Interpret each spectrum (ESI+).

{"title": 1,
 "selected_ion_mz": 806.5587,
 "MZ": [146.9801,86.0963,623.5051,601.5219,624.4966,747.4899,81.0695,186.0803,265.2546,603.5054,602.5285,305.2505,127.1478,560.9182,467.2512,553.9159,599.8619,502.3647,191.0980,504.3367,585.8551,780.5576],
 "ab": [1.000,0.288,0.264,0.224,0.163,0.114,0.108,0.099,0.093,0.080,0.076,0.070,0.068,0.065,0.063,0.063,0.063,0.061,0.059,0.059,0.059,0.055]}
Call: A weak lead: PC 36:3, C44H82NO8P, [M+Na]+. This scan alone may not settle the call. Confidence 0.68. Observed at 16.4 min.
Peak formulas, by exact mass: 81.0695: C6H9+; 86.0963: C5H12N+; 127.1478: C9H19+; 146.9801: C2H5NaO4P+; 623.5051: C41H67O4+; 747.4899: C41H73NaO8P+ loss of C3H9N

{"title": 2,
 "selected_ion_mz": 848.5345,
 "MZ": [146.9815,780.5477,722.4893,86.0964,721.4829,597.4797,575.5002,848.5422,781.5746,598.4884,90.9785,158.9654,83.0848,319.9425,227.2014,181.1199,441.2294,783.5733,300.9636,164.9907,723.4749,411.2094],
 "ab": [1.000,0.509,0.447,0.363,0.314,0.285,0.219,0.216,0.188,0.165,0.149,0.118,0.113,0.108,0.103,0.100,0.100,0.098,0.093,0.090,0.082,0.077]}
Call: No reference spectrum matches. No confident formula. By mass alone: 86.0964 C5H12N+, 83.0848 C6H11+. Observed at 16.2 min.

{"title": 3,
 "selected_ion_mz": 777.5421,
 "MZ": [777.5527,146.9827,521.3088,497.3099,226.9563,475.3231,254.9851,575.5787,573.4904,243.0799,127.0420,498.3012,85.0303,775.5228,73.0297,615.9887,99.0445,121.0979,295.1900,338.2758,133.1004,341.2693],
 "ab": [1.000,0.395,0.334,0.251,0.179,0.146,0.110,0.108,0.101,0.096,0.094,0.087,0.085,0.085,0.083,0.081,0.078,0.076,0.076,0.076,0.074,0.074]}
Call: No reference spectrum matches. No confident formula. By mass alone: 133.1004 C10H13+, 99.0445 C5H7O2+. Observed at 16.4 min.

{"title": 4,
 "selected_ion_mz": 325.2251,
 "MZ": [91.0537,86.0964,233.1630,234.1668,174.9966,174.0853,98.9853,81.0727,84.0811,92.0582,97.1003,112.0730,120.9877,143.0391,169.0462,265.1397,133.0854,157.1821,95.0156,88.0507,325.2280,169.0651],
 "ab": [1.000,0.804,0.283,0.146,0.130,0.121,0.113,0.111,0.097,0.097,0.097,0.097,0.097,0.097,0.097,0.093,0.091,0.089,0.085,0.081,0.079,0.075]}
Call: Likely Denatonium, CC[N+](CC)(CC(=O)Nc1c(C)cccc1C)Cc1ccccc1 (C21H29N2O, [M]+). Likely class: Carboxylic acids and derivatives. Confidence 0.85. Observed at 16.5 min.
Peak formulas, by exact mass: 84.0811: C5H10N+; 86.0964: C5H12N+; 91.0537: C7H7+ benzyl/tropylium; 97.1003: C7H13+; 169.0651: C12H9O+; 233.1630: C14H21N2O+ loss of C7H8; 325.2280: precursor
Possible structures for C21H29N2O [M]+ (probability): Denatonium, CC[N+](CC)(CC(=O)Nc1c(C)cccc1C)Cc1ccccc1 85%; other 15%

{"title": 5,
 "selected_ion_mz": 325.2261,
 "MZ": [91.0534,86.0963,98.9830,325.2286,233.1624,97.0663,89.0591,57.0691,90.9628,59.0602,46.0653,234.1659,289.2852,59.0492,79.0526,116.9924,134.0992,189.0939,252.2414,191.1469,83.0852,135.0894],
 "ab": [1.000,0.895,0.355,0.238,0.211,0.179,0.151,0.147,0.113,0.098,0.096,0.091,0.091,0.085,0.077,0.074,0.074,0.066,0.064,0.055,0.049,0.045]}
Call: Likely Denatonium, CC[N+](CC)(CC(=O)Nc1c(C)cccc1C)Cc1ccccc1 (C21H29N2O, [M]+). Likely class: Carboxylic acids and derivatives. Confidence 0.85. Observed at 16.1 min.
Peak formulas, by exact mass: 46.0653: C2H8N+; 57.0691: C4H9+; 59.0492: C3H7O+; 59.0602: C2H7N2+; 83.0852: C6H11+; 86.0963: C5H12N+; 91.0534: C7H7+ benzyl/tropylium; 233.1624: C14H21N2O+ loss of C7H8; 325.2286: precursor
Possible structures for C21H29N2O [M]+ (probability): Denatonium, CC[N+](CC)(CC(=O)Nc1c(C)cccc1C)Cc1ccccc1 85%; other 15%

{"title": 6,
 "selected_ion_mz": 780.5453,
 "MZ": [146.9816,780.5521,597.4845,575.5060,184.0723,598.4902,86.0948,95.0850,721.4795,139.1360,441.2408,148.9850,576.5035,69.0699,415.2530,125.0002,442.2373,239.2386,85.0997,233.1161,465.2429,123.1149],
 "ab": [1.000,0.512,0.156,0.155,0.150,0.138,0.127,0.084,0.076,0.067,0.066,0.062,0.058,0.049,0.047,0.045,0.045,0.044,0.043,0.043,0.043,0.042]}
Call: Tentative composition C42H80NNaO8P+. Likely class: Glycerophospholipids. Confidence 0.64. Observed at 16.2 min.
Peak formulas, by exact mass: 69.0699: C5H9+; 85.0997: C6H13+; 95.0850: C7H11+; 146.9816: C2H5NaO4P+; 233.1161: C14H17O3+; 441.2408: C23H38O6P+; 721.4795: C39H71NaO8P+ loss of C3H9N; 780.5521: precursor

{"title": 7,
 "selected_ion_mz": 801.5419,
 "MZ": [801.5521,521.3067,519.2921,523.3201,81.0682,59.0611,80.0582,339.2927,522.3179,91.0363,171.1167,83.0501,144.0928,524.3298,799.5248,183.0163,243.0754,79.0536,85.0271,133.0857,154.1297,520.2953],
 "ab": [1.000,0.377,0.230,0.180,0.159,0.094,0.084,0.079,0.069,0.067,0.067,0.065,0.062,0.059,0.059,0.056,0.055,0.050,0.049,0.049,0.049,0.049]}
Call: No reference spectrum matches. No confident formula. By mass alone: 171.1167 C13H15+, 83.0501 C5H7O+, 79.0536 C6H7+, 59.0611 C2H7N2+. Observed at 16.2 min.

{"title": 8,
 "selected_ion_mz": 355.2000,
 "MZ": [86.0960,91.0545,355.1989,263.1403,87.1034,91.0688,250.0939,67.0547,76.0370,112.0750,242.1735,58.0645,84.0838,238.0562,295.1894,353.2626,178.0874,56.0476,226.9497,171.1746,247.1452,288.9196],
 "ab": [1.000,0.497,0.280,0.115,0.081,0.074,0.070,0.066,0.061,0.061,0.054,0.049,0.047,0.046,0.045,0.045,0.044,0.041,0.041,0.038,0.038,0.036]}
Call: Tentative composition C21H27N2O3+. This scan alone may not settle the call. Confidence 0.80. Observed at 16.4 min.
Peak formulas, by exact mass: 58.0645: C3H8N+; 67.0547: C5H7+; 86.0960: C5H12N+; 91.0545: C7H7+; 112.0750: C6H10NO+; 263.1403: C19H19O+ loss of C2H8N2O2; 355.1989: precursor

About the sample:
Organism: Nepenthes x ventrata
MS platform: Bruker Daltonics maXis series
Study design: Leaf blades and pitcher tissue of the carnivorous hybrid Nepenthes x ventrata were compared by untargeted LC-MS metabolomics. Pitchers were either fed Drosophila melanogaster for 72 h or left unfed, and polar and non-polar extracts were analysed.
Time: 72 h
Treatment: fed Drosophila melanogaster
Extract: non-polar (MTBE)
Method: diluted 1:10 injection, positive mode
Material: leaf blade
Study: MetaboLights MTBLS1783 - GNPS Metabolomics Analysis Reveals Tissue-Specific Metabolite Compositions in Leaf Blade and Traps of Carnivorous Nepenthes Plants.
